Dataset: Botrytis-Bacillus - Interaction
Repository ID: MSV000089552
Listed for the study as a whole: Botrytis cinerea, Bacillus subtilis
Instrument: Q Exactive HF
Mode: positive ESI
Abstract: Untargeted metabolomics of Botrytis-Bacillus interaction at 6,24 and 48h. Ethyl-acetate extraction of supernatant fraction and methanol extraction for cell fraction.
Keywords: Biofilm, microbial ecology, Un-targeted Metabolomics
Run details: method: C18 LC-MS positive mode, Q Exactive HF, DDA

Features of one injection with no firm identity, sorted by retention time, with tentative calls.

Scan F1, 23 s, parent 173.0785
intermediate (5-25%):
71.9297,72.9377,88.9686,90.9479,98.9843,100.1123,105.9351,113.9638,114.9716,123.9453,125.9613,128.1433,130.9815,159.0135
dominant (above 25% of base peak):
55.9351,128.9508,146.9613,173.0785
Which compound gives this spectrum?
Formula: undetermined. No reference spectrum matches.

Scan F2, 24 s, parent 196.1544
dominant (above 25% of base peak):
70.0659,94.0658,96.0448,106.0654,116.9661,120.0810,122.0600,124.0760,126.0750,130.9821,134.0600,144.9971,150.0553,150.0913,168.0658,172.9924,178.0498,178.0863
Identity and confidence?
Formula: undetermined. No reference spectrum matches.

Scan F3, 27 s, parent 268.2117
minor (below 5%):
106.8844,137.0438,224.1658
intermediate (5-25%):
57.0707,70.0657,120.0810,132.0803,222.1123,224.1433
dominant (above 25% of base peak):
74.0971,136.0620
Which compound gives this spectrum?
Low-mass fragments fit 70.0657 C4H8N+. Formula: undetermined. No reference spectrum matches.

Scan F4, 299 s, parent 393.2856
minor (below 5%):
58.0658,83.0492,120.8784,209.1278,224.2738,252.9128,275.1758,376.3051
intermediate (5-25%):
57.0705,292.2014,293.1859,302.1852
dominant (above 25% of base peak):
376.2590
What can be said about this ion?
Composition C21H37N4O3+; not identified further.
